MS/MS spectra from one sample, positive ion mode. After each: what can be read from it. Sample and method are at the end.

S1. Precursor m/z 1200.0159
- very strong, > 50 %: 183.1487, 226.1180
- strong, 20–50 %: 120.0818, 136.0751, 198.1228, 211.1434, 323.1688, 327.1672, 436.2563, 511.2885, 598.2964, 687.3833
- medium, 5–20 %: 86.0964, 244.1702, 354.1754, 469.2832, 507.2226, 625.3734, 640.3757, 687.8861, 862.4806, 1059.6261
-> By mass alone: 136.0751 C8H10NO+, 86.0964 C5H12N+. No confident formula. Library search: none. RT 5.0 min.

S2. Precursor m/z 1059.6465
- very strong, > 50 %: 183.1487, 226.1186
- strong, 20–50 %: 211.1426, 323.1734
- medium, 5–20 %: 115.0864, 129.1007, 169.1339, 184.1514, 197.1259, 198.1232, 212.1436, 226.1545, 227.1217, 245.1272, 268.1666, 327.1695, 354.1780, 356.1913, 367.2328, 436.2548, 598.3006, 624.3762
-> By mass alone: 115.0864 C5H11N2O+. No confident formula. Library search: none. RT 5.0 min.

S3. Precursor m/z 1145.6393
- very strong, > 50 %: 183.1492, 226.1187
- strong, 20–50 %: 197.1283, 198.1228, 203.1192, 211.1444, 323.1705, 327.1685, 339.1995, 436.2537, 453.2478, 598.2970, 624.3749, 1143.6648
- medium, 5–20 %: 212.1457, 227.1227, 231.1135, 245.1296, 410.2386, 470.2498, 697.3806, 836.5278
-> No confident formula. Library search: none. RT 5.1 min.

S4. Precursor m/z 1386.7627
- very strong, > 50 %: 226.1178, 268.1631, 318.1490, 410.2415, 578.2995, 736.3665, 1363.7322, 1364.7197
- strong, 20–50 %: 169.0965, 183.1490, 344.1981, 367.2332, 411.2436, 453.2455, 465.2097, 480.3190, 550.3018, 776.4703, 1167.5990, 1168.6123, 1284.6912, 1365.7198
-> By mass alone: 169.0965 C8H13N2O2+. No confident formula. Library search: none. RT 5.3 min.

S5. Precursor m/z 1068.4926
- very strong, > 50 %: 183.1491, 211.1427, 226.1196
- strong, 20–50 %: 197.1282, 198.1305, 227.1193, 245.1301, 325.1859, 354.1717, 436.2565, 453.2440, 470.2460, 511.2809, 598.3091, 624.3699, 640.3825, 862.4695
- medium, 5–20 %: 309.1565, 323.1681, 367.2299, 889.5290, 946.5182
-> No confident formula. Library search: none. RT 5.4 min.

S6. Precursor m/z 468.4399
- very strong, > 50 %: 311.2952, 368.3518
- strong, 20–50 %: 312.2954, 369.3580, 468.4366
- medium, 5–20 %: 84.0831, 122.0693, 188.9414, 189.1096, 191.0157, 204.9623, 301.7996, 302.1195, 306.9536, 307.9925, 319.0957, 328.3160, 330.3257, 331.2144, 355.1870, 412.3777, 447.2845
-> [M+H]+ of C29H57NO3; a weak lead is CCCCCCCCCCCCCCCCCC(=O)OCCN1C(C)(C)CC(O)CC1(C)C or something close to it. This scan alone may not settle the call. RT 8.5 min.
Peaks:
368.3518 C23H46NO2+ (C6H12O lost)
412.3777 C25H50NO3+ (C4H8 lost)
468.4366 C29H58NO3+ precursor
Possible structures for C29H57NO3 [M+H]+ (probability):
CCCCCCCCCCCCCCCCCC(=O)OCCN1C(C)(C)CC(O)CC1(C)C: 52%
something else: 48%

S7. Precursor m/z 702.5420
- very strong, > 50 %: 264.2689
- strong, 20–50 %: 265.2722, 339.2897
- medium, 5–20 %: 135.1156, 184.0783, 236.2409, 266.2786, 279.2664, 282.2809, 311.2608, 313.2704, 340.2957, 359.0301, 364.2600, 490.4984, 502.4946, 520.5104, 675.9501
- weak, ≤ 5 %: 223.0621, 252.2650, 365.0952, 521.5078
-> Composition C39H77NO7P+; not identified further. RT 9.9 min.

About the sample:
Sample origin: Homo sapiens
MS platform: maXis
Study design: Untargeted LC-MS/MS metabolomics of human breast milk samples from healthy donors, extracted with methanol-water and run in plates alongside solvent blanks. The deposit is a sample collection without an intervention or group comparison.
Sample metadata: method: positive ESI, C18 RP-UPLC, maXis Impact, 10 uL injection; extract: methanol-water (4:1); clinical group: healthy; material: breast milk
